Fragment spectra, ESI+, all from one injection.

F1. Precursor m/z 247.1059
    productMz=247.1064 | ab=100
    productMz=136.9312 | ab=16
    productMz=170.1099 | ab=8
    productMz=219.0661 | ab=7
The ion is C11H16N2NaO3+. This ion alone may not settle the call. Eluted at 82 s.

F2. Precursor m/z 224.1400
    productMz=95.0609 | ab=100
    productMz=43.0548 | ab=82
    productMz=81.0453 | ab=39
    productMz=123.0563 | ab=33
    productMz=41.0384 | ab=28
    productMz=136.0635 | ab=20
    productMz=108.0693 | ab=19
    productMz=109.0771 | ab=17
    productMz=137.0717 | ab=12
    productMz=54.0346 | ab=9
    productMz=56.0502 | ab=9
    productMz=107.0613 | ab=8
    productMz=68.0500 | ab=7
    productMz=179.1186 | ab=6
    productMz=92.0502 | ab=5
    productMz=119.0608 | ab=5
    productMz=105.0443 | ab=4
Likely formula C11H17N3O2 ([M+H]+, ion C11H18N3O2+). Class: Diazines. This scan alone may not settle the call. Confidence 0.80. Eluted at 65 s.
Ranked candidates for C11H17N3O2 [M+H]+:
  3-[6-(2-methylpropyl)-2-oxo-1H-pyrazin-3-yl]propanamide, CC(C)Cc1cnc(CCC(N)=O)c(=O)[nH]1: 0.33
  Aspergillusine A, CC(C)Cc1cc(=O)[nH]c(CCC(N)=O)n1: 0.11
  not listed: 0.56
Annotated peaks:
  41.0384: C3H5+ (loss of C8H13N3O2)
  43.0548: C3H7+ (loss of C8H11N3O2)
  54.0346: C3H4N+ (loss of C8H14N2O2)
  56.0502: C3H6N+ (loss of C8H12N2O2)
  68.0500: C4H6N+ (loss of C7H12N2O2)
  81.0453: C4H5N2+ (loss of C7H13NO2)
  92.0502: C6H6N+ (loss of C5H12N2O2)
  95.0609: C5H7N2+ (loss of C6H11NO2)
  105.0443: C6H5N2+ (loss of C5H13NO2)
  107.0613: C6H7N2+ (loss of C5H11NO2)
  109.0771: C6H9N2+ (loss of C5H9NO2)
  119.0608: C7H7N2+ (loss of C4H11NO2)
  123.0563: C6H7N2O+ (loss of C5H11NO)
  137.0717: C7H9N2O+ (loss of C4H9NO)
  179.1186: C10H15N2O+ (loss of CH3NO)

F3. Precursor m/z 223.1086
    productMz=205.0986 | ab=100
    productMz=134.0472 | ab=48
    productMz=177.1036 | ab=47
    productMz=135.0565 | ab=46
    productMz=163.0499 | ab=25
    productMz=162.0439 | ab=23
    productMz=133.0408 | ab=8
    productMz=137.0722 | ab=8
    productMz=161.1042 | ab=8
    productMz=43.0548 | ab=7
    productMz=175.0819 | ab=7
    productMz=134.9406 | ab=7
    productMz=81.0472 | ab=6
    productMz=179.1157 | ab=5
Likely formula C11H14N2O3 ([M+H]+, ion C11H15N2O3+). Confidence 0.75. Eluted at 101 s.
Annotated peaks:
  43.0548: C3H7+ (loss of C8H8N2O3)
  133.0408: C7H5N2O+ (loss of C4H10O2)
  135.0565: C7H7N2O+ (loss of C4H8O2)
  137.0722: C7H9N2O+ (loss of C4H6O2)
  163.0499: C8H7N2O2+ (loss of C3H8O)
  177.1036: C10H13N2O+ (loss of CH2O2)
  179.1157: C10H15N2O+ (loss of CO2)
  205.0986: C11H13N2O2+ (loss of H2O)

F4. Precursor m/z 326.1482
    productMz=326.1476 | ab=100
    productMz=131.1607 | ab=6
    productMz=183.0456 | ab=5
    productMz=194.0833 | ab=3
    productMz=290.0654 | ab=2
Likely formula C13H25N3O4 ([M+K]+, ion C13H25KN3O4+). Class: Carboxylic acids and derivatives. This ion alone may not settle the call. Confidence 0.82. Eluted at 40 s.

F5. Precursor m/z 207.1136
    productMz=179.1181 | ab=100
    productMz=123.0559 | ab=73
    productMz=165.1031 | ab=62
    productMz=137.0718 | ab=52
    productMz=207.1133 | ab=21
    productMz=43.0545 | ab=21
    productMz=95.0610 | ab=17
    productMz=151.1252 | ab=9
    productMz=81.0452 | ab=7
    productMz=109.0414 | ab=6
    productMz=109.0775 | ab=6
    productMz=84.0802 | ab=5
Ion formula probably C11H15N2O2+. Confidence 0.79. Eluted at 63 s.
Annotated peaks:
  43.0545: C3H7+ (loss of C8H8N2O2)
  81.0452: C4H5N2+ (loss of C7H10O2)
  84.0802: C5H10N+ (loss of C6H5NO2)
  95.0610: C5H7N2+ (loss of C6H8O2)
  109.0775: C6H9N2+ (loss of C5H6O2)
  123.0559: C6H7N2O+ (loss of C5H8O)
  137.0718: C7H9N2O+ (loss of C4H6O)
  165.1031: C9H13N2O+ (loss of C2H2O)
  179.1181: C10H15N2O+ (loss of CO)
  207.1133: C11H15N2O2+ precursor

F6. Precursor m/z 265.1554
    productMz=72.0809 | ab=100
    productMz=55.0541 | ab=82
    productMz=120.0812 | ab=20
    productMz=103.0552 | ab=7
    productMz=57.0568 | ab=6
Ion formula probably C11H25N2O3S+. Confidence 0.57. Eluted at 76 s.
Annotated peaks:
  55.0541: C4H7+
  72.0809: C4H10N+ (loss of C7H15NO3S)
  103.0552: C8H7+ (loss of C3H18N2O3S)
  120.0812: C8H10N+ (loss of C3H15NO3S)

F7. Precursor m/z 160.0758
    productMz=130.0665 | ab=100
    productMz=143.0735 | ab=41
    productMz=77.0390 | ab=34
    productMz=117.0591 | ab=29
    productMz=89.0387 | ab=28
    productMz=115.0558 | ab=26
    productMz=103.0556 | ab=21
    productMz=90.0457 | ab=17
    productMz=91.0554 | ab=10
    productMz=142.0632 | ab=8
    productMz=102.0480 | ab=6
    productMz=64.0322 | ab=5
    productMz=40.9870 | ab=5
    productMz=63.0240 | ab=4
Tentatively quinolin-4-ylmethanol, OCc1ccnc2ccccc12 (C10H9NO, [M+H]+). Confidence 0.68. Eluted at 30 s.
Ranked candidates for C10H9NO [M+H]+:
  quinolin-4-ylmethanol, OCc1ccnc2ccccc12: 0.68
  not listed: 0.32
Annotated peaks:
  63.0240: C5H3+ (loss of C5H7NO)
  77.0390: C6H5+ (loss of C4H5NO)
  89.0387: C7H5+ (loss of C3H5NO)
  91.0554: C7H7+ (loss of C3H3NO)
  103.0556: C8H7+ (loss of C2H3NO)
  130.0665: C9H8N+ (loss of CH2O)
  142.0632: C10H8N+ (loss of H2O)

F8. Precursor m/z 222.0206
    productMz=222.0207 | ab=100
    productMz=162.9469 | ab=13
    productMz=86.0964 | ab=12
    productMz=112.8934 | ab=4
Tentatively choline sulfate, C[N+](C)(C)CCOS(=O)(=O)[O-] (C5H13NO4S, [M+K]+). This scan alone may not settle the call. Confidence 0.70. Eluted at 19 s.
Ranked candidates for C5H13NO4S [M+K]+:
  choline sulfate, C[N+](C)(C)CCOS(=O)(=O)[O-]: 0.70
  not listed: 0.30
Annotated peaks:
  86.0964: C5H12N+ (loss of HKO4S)
  162.9469: C2H4KO4S+ (loss of C3H9N)
  222.0207: C5H13KNO4S+ precursor

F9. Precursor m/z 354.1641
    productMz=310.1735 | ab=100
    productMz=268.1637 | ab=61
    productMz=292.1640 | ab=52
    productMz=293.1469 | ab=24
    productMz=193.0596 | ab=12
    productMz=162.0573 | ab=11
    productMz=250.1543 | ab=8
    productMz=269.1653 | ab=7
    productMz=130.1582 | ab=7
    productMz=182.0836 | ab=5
Likely formula C14H25N3O6 ([M+Na]+, ion C14H25N3NaO6+). Class: Carboxylic acids and derivatives. This ion alone may not settle the call. Confidence 0.75. Eluted at 36 s.
Annotated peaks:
  130.1582: C8H20N+
  292.1640: C13H23N3NaO3+ (loss of CH2O3)
  293.1469: C13H22N2NaO4+ (loss of CH3NO2)
  310.1735: C13H25N3NaO4+ (loss of CO2)

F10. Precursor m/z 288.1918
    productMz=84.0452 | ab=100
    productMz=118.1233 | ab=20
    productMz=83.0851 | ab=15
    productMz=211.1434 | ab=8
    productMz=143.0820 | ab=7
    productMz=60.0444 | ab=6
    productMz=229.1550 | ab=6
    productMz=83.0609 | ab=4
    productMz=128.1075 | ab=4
Likely formula C13H25N3O4 ([M+H]+, ion C13H26N3O4+). Class: Carboxylic acids and derivatives. This scan alone may not settle the call. Confidence 0.88. Eluted at 41 s.
Annotated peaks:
  60.0444: C2H6NO+
  83.0609: C4H7N2+
  83.0851: C6H11+
  84.0452: C4H6NO+
  118.1233: C6H16NO+ (loss of C7H10N2O3)
  128.1075: C7H14NO+ (loss of C6H12N2O3)
  143.0820: C6H11N2O2+ (loss of C7H15NO2)
  211.1434: C11H19N2O2+ (loss of C2H7NO2)
  229.1550: C11H21N2O3+ (loss of C2H5NO)

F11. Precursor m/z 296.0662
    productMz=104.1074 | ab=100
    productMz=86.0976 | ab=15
Tentatively Glycero-3-phosphocholine, C[N+](C)(C)CCOP(=O)([O-])OCC(O)CO (C8H20NO6P, [M+K]+). Confidence 0.63. Eluted at 18 s.
Ranked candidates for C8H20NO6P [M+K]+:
  Glycero-3-phosphocholine, C[N+](C)(C)CCOP(=O)([O-])OCC(O)CO: 0.63
  not listed: 0.37
Annotated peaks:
  86.0976: C5H12N+
  104.1074: C5H14NO+ (loss of C3H6KO5P)

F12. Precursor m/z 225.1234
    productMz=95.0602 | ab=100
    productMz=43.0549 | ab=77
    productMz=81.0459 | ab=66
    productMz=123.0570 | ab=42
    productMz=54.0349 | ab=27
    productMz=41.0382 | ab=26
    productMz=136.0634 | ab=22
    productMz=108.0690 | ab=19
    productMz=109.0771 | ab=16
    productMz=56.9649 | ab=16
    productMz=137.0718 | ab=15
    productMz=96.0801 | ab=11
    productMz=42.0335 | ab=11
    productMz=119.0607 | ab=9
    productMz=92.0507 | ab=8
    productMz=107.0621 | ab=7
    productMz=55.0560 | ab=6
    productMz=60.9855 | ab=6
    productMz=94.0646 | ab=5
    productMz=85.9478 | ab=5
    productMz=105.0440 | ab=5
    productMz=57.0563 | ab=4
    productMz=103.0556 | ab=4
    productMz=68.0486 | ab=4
Ion formula probably C11H17N2O3+. Confidence 0.67. Eluted at 81 s.
Annotated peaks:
  41.0382: C3H5+ (loss of C8H12N2O3)
  42.0335: C2H4N+ (loss of C9H13NO3)
  43.0549: C3H7+ (loss of C8H10N2O3)
  54.0349: C3H4N+ (loss of C8H13NO3)
  68.0486: C4H6N+ (loss of C7H11NO3)
  81.0459: C4H5N2+ (loss of C7H12O3)
  92.0507: C6H6N+ (loss of C5H11NO3)
  94.0646: C6H8N+ (loss of C5H9NO3)
  95.0602: C5H7N2+ (loss of C6H10O3)
  96.0801: C6H10N+ (loss of C5H7NO3)
  103.0556: C8H7+ (loss of C3H10N2O3)
  105.0440: C6H5N2+ (loss of C5H12O3)
  109.0771: C6H9N2+ (loss of C5H8O3)
  119.0607: C7H7N2+ (loss of C4H10O3)
  137.0718: C7H9N2O+ (loss of C4H8O2)

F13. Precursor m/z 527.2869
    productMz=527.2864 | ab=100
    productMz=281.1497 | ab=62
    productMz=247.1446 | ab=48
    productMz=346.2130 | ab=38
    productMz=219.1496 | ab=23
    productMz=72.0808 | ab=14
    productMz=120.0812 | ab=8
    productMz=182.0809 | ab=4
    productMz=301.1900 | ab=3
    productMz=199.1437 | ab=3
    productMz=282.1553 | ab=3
Likely Bilaid B, CC(C)C(NC(=O)C(N)Cc1ccccc1)C(=O)NC(C(=O)NC(Cc1ccc(O)cc1)C(=O)O)C(C)C or a close isomer (C28H38N4O6, [M+H]+). Class: Carboxylic acids and derivatives. Confidence 0.74. Eluted at 138 s.
Ranked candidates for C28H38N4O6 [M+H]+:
  Bilaid B, CC(C)C(NC(=O)C(N)Cc1ccccc1)C(=O)NC(C(=O)NC(Cc1ccc(O)cc1)C(=O)O)C(C)C: 0.74
  not listed: 0.26
Annotated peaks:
  72.0808: C4H10N+
  120.0812: C8H10N+
  182.0809: C9H12NO3+
  199.1437: C10H19N2O2+
  219.1496: C13H19N2O+
  301.1900: C18H25N2O2+
  527.2864: C28H39N4O6+ precursor

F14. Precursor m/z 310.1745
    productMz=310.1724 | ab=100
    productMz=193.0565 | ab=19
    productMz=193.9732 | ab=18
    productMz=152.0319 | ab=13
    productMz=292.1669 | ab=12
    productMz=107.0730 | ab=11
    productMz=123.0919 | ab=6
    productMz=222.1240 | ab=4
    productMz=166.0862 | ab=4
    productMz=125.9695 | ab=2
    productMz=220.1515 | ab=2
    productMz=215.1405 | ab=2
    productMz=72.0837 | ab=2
Likely formula C13H25N3O4 ([M+Na]+, ion C13H25N3NaO4+). Class: Carboxylic acids and derivatives. This ion alone may not settle the call. Confidence 0.88. Eluted at 38 s.
Annotated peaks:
  123.0919: C7H11N2+ (loss of C6H14NNaO4)
  152.0319: C5H7NNaO3+ (loss of C8H18N2O)
  166.0862: C9H12NO2+ (loss of C4H13N2NaO2)
  193.0565: C7H10N2NaO3+ (loss of C6H15NO)
  220.1515: C10H22NO4+ (loss of C3H3N2Na)
  222.1240: C11H16N3O2+ (loss of C2H9NaO2)
  310.1724: C13H25N3NaO4+ precursor

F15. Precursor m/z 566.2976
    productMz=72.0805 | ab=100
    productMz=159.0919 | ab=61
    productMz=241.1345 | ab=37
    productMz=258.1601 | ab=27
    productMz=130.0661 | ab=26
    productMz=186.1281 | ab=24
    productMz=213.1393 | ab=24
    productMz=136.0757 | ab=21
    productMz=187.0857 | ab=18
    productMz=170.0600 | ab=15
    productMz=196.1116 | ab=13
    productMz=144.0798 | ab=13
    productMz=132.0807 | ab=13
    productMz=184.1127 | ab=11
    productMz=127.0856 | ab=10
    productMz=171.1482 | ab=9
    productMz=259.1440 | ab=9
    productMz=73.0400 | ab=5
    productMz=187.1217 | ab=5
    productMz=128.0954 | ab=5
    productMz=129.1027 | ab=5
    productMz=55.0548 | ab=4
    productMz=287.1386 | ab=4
[M+H]+ of C30H39N5O6; a weak lead is Psegynamide C, CC(C)C(NC(=O)C(N)Cc1c[nH]c2ccccc12)C(=O)NC(C(=O)NC(Cc1ccc(O)cc1)C(=O)O)C(C)C or something close to it. Class: Polypeptides. Confidence 0.63. Eluted at 141 s.
Ranked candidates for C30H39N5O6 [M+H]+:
  Psegynamide C, CC(C)C(NC(=O)C(N)Cc1c[nH]c2ccccc12)C(=O)NC(C(=O)NC(Cc1ccc(O)cc1)C(=O)O)C(C)C: 0.63
  not listed: 0.37
Annotated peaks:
  55.0548: C4H7+
  72.0805: C4H10N+
  73.0400: C2H5N2O+
  127.0856: C6H11N2O+
  129.1027: C6H13N2O+
  130.0661: C9H8N+
  132.0807: C9H10N+
  136.0757: C8H10NO+
  144.0798: C10H10N+
  159.0919: C10H11N2+
  170.0600: C11H8NO+
  171.1482: C9H19N2O+
  184.1127: C13H14N+
  186.1281: C13H16N+
  187.0857: C11H11N2O+
  187.1217: C12H15N2+
  196.1116: C14H14N+
  213.1393: C14H17N2+
  241.1345: C15H17N2O+
  258.1601: C15H20N3O+
  259.1440: C15H19N2O2+
  287.1386: C16H19N2O3+

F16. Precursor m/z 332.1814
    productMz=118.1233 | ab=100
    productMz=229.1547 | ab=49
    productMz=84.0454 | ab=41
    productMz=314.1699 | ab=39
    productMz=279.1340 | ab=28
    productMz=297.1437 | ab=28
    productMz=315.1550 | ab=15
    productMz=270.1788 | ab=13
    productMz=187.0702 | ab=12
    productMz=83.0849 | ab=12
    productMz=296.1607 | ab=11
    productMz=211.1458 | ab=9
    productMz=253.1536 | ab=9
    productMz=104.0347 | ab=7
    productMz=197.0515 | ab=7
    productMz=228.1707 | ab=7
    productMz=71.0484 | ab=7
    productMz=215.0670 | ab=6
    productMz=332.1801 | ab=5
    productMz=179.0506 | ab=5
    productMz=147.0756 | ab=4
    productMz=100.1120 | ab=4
Likely formula C14H25N3O6 ([M+H]+, ion C14H26N3O6+). Class: Carboxylic acids and derivatives. Confidence 0.79. Eluted at 36 s.
Annotated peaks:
  71.0484: C4H7O+
  83.0849: C6H11+
  84.0454: C4H6NO+
  100.1120: C6H14N+
  104.0347: C3H6NO3+
  118.1233: C6H16NO+
  147.0756: C5H11N2O3+ (loss of C9H15NO3)
  179.0506: C13H7O+ (loss of CH19N3O5)
  187.0702: C7H11N2O4+ (loss of C7H15NO2)
  211.1458: C11H19N2O2+ (loss of C3H7NO4)
  215.0670: C8H11N2O5+ (loss of C6H15NO)
  228.1707: C11H22N3O2+ (loss of C3H4O4)
  229.1547: C11H21N2O3+ (loss of C3H5NO3)
  253.1536: C13H21N2O3+ (loss of CH5NO3)
  270.1788: C13H24N3O3+ (loss of CH2O3)
  279.1340: C14H19N2O4+ (loss of 2 H2O + NH3)
  296.1607: C14H22N3O4+ (loss of 2 H2O)
  297.1437: C14H21N2O5+ (loss of H2O + NH3)
  314.1699: C14H24N3O5+ (loss of H2O)
  315.1550: C14H23N2O6+ (loss of NH3)
  332.1801: C14H26N3O6+ precursor

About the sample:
Species: Penicillium chermesinum
Acquired on: 6545 Q-TOF LC/MS
Medium: CY30
Extract: diluted in acetonitrile
Genotype: wild type
Strain: DTO 375-B7
Time: 11 days
Dataset: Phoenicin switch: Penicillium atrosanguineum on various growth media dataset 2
